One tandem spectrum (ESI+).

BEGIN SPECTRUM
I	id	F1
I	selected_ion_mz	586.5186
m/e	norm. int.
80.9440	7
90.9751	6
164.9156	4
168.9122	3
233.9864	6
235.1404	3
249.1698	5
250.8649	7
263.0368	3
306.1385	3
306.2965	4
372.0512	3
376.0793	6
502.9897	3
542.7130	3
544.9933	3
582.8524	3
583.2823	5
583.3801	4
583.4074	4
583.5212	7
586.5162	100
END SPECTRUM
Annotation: Ion formula C36H69NNaO3+; adduct and structure open. Another ion of the same compound would help confirm this. Eluted at 13.7 min.

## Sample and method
Species: Mus musculus
Instrument: Bruker impact HD (Q-TOF)
Preparation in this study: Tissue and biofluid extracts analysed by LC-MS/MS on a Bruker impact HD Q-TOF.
Time: embryonic day 17.5
Material: maternal small intestine
Treatment: saline (vehicle control)
Study: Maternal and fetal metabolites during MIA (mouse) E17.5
